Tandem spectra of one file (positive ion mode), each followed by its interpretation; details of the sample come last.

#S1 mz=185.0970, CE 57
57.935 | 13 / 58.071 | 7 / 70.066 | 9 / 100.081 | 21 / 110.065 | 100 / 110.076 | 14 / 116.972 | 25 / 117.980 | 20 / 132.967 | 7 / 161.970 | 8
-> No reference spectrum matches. No confident formula. Precursor loses C2H5NO2 to 110.065. The spectrum may be mixed. RT = 0.8 min

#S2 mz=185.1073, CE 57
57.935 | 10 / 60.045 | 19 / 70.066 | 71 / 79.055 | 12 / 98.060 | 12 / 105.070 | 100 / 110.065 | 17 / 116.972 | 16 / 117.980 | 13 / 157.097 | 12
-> Tentatively 1-[(3-methylphenyl)methyl]pyrazin-1-ium, Cc1cccc(C[n+]2ccncc2)c1 or a related isomer (C12H13N2, [M]+). The spectrum may be mixed. RT = 0.9 min.
Peak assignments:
- 70.066 = C4H8N+ (loss of C8H5N)
- 79.055 = C6H7+ (loss of C6H6N2)
- 105.070 = C8H9+ (loss of C4H4N2)
Possible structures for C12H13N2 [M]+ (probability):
- 0.43 1-[(3-methylphenyl)methyl]pyrazin-1-ium, Cc1cccc(C[n+]2ccncc2)c1
- 0.14 1-[(4-methylphenyl)methyl]pyrazin-1-ium, Cc1ccc(C[n+]2ccncc2)cc1
- 0.07 1-[(2-methylphenyl)methyl]pyrazin-1-ium, Cc1ccccc1C[n+]1ccncc1
- 0.04 1-(2-phenylethyl)pyrazin-1-ium, c1ccc(CC[n+]2ccncc2)cc1
- 0.32 none of these

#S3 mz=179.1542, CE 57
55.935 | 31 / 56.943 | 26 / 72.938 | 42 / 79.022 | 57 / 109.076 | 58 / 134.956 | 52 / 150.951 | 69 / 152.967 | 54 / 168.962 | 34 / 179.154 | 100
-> Best ion formula, uncertain: C11H19N2+. Much of the strong signal is not assigned to this ion. The spectrum may be mixed. RT = 0.7 min

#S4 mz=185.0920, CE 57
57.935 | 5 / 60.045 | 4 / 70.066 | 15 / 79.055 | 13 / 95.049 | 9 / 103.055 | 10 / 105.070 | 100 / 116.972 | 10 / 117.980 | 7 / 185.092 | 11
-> Composition C8H13N2O3+; not identified further. The spectrum may be mixed. RT = 0.9 min

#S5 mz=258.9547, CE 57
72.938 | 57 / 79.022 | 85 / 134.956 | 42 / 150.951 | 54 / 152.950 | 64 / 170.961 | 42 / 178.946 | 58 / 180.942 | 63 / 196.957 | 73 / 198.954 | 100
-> Likely inorganic or metal-containing ion. RT = 0.6 min

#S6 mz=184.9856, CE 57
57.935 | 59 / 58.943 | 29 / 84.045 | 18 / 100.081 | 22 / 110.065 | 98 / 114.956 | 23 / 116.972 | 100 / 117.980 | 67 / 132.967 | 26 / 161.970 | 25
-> Likely inorganic or metal-containing ion. This scan alone may not settle the call. RT = 0.7 min

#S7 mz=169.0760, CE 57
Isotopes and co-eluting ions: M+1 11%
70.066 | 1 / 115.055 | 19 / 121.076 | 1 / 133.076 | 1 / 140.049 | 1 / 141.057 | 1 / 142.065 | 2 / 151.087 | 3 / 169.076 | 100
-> Tentatively Norharman, c1ccc2c(c1)[nH]c1cnccc12 or a related isomer (C11H8N2, [M+H]+). RT = 0.8 min.
Peak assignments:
- 115.055 = C9H7+ (loss of C2H2N2)
- 142.065 = C10H8N+ (loss of HCN)
- 169.076 = C11H9N2+ (precursor)
Possible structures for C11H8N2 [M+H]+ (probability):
- 0.38 Norharman, c1ccc2c(c1)[nH]c1cnccc12
- 0.04 5-Carboline, c1ccc2c(c1)[nH]c1ccncc12
- 0.58 none of these

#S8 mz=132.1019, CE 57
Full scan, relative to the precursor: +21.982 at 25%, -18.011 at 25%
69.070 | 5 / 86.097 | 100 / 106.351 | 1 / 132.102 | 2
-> Tentatively Isoleucine, CCC(C)C(N)C(=O)O or a related isomer (C6H13NO2, [M+H]+). Likely class: Carboxylic acids and derivatives. RT = 0.6 min.
Peak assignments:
- 69.070 = C5H9+ (loss of CH5NO2)
- 86.097 = C5H12N+ (loss of CH2O2)
- 132.102 = C6H14NO2+ (precursor)
Possible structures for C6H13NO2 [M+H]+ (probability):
- 0.53 Isoleucine, CCC(C)C(N)C(=O)O
- 0.09 Leucine, CC(C)CC(N)C(=O)O
- 0.03 Norleucine, CCCCC(N)C(=O)O
- 0.35 none of these

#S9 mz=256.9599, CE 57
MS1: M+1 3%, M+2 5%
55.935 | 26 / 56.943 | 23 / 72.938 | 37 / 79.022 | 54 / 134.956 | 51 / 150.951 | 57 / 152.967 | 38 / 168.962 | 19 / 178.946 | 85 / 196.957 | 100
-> Likely inorganic or metal-containing ion. RT = 0.6 min

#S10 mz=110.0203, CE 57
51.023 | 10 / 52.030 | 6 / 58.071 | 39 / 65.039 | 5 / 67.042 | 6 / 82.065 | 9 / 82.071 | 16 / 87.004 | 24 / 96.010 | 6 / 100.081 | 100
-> Probably not a sample metabolite as such: magnesium adduct ion, MgC2H4N3O+. This scan alone may not settle the call. RT = 0.8 min

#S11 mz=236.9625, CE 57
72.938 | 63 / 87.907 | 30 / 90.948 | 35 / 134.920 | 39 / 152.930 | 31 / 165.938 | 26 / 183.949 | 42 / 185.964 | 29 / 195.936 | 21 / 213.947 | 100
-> Likely inorganic or metal-containing ion. RT = 0.7 min

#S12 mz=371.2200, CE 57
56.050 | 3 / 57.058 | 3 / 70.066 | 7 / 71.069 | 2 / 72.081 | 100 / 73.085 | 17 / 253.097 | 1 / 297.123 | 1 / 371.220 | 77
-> C26H28NO+; most likely C26H27NO as [M+H]+. No structure assigned. What was isolated is the M+1 isotope of that ion. RT = 0.8 min

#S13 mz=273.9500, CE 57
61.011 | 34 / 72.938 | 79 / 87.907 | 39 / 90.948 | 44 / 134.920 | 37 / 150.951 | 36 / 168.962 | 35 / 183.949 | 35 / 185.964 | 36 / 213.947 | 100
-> Likely inorganic or metal-containing ion. RT = 0.7 min

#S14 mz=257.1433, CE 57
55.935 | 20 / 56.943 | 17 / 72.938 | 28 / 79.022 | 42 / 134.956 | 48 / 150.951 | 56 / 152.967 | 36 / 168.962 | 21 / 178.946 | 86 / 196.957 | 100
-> Likely inorganic or metal-containing ion. The spectrum may be mixed. RT = 0.6 min

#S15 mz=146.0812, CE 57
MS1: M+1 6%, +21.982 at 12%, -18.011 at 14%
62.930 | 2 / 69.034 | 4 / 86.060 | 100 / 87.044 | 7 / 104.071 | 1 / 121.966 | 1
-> Likely 4-acetamidobutanoate, CC(=O)NCCCC(=O)O (C6H11NO3, [M+H]+). RT = 0.7 min.
Peak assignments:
- 86.060 = C4H8NO+ (*CCNC(C)=O)
- 87.044 = C4H7O2+ (*CCCC(=O)O)
Possible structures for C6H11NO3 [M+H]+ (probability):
- 0.76 4-acetamidobutanoate, CC(=O)NCCCC(=O)O
- 0.24 none of these

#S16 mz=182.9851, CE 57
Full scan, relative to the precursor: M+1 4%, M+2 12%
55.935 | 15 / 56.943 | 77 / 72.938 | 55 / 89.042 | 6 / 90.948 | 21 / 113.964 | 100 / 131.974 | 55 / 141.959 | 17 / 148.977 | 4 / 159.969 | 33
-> Likely inorganic or metal-containing ion. RT = 0.8 min

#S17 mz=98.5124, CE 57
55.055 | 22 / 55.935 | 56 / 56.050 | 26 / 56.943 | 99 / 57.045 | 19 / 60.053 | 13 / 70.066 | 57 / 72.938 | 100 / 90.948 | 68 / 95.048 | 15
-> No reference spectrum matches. No confident formula. RT = 0.8 min

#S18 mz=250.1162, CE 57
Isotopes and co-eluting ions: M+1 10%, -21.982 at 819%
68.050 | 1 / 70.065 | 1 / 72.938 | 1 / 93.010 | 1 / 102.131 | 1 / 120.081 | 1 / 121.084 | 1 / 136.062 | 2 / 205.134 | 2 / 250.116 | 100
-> C10H17N3NaO3+; most likely C10H17N3O3 as [M+Na]+. No structure assigned. Likely class: Carboxylic acids and derivatives. This ion alone may not settle the call. RT = 0.8 min.
Peak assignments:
- 68.050 = C4H6N+ (loss of C6H11N2NaO3)
- 70.065 = C4H8N+ (loss of C6H9N2NaO3)
- 120.081 = C8H10N+ (loss of C2H7N2NaO3)
- 250.116 = C10H17N3NaO3+ (precursor)

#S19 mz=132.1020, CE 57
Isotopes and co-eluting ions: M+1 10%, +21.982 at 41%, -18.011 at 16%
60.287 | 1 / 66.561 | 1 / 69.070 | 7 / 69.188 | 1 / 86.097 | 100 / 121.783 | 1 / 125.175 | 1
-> Tentatively Isoleucine, CCC(C)C(N)C(=O)O or a related isomer (C6H13NO2, [M+H]+). Likely class: Carboxylic acids and derivatives. RT = 0.7 min.
Peak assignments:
- 69.070 = C5H9+ (loss of CH5NO2)
- 86.097 = C5H12N+ (loss of CH2O2)
Possible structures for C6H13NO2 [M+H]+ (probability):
- 0.53 Isoleucine, CCC(C)C(N)C(=O)O
- 0.09 Leucine, CC(C)CC(N)C(=O)O
- 0.03 Norleucine, CCCCC(N)C(=O)O
- 0.35 none of these

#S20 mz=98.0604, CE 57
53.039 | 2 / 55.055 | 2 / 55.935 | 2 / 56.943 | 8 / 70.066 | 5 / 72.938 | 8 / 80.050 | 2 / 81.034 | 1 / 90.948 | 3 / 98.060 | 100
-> Composition C5H8NO+; not identified further. Possibly formed in the source. RT = 0.8 min

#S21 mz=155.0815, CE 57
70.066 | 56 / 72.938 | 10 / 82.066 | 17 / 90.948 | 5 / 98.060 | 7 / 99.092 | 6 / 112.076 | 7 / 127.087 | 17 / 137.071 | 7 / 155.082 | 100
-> Likely Cyclo-prolylglycine, O=C1NCC(=O)N2CCCC12 or a close isomer (C7H10N2O2, [M+H]+). RT = 0.7 min.
Peak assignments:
- 70.066 = C4H8N+ (loss of C3H3NO2)
- 82.066 = C5H8N+ (loss of C2H3NO2)
- 98.060 = C5H8NO+ (loss of C2H3NO)
- 99.092 = C5H11N2+ (loss of C2O2)
- 112.076 = C6H10NO+ (loss of HNCO)
- 127.087 = C6H11N2O+ (loss of CO)
- 137.071 = C7H9N2O+ (loss of H2O)
- 155.082 = C7H11N2O2+ (precursor)
Possible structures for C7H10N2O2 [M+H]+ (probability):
- 0.79 Cyclo-prolylglycine, O=C1NCC(=O)N2CCCC12
- 0.21 none of these

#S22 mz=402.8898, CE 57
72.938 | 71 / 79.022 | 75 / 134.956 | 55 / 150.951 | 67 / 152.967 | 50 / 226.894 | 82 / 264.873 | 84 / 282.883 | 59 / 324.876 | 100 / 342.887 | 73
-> Likely inorganic or metal-containing ion. RT = 0.6 min

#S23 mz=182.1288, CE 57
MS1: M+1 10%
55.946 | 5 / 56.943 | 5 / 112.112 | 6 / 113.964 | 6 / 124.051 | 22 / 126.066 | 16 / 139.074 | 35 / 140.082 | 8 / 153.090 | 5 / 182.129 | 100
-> C9H16N3O+; most likely C9H15N3O as [M+H]+. No structure assigned. RT = 0.8 min.
Peak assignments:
- 112.112 = C7H14N+ (loss of C2H2N2O)
- 124.051 = C5H6N3O+ (loss of C4H10)
- 126.066 = C5H8N3O+ (loss of C4H8)
- 139.074 = C6H9N3O+•
- 140.082 = C6H10N3O+ (loss of C3H6)
- 153.090 = C7H11N3O+•
- 182.129 = C9H16N3O+ (precursor)

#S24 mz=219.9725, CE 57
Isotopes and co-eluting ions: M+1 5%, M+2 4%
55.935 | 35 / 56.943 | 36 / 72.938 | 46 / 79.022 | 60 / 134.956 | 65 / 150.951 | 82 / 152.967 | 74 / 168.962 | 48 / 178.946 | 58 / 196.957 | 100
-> Likely inorganic or metal-containing ion. RT = 0.7 min

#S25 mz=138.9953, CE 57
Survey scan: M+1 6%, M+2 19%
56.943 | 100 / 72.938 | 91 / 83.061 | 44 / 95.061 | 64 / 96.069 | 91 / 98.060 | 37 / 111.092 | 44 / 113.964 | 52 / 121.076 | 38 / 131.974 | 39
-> Likely inorganic or metal-containing ion. RT = 0.9 min

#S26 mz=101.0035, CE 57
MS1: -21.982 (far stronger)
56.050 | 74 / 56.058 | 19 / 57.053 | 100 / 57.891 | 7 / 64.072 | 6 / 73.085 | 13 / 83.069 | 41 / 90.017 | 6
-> Best ion formula, uncertain: C2H6NaOS+. This ion alone may not settle the call. RT = 0.6 min

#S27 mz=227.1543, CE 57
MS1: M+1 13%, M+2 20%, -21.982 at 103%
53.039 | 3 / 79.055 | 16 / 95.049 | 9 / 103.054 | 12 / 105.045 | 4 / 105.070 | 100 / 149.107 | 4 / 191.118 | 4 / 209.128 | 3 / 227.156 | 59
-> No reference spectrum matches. No confident formula. By mass alone: 105.070 C8H9+, 103.054 C8H7+, 79.055 C6H7+. RT = 0.8 min

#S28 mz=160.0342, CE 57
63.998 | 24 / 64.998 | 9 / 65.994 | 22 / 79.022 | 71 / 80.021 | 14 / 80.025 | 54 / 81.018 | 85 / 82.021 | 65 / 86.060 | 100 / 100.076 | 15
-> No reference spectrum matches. No confident formula. RT = 0.6 min

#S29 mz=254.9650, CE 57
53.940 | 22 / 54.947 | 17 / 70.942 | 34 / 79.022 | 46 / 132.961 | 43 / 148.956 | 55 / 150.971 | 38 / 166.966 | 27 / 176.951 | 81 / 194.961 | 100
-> Likely inorganic or metal-containing ion. RT = 0.6 min

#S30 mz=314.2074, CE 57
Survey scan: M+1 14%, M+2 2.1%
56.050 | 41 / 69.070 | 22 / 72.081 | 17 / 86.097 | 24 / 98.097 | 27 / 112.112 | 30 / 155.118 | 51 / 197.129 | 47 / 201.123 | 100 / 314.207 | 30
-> C15H28N3O4+; most likely C15H27N3O4 as [M+H]+. No structure assigned. Likely class: Carboxylic acids and derivatives. RT = 0.8 min.
Peak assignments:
- 56.050 = C3H6N+
- 69.070 = C5H9+
- 72.081 = C4H10N+
- 86.097 = C5H12N+
- 98.097 = C6H12N+
- 112.112 = C7H14N+
- 155.118 = C8H15N2O+ (loss of C7H13NO3)
- 197.129 = C10H17N2O2+ (loss of C5H11NO2)
- 201.123 = C9H17N2O3+ (loss of C6H11NO)
- 314.207 = C15H28N3O4+ (precursor)

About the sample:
Instrument: Thermo Q Exactive HF hybrid Orbitrap
Preparation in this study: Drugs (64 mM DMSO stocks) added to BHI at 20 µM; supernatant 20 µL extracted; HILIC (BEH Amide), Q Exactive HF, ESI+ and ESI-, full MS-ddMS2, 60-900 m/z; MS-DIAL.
Treatment: Tamoxifen
Material: bacterial growth medium
Run type: medium control
Medium: Brain Heart Infusion
Dose: 20 µM
Data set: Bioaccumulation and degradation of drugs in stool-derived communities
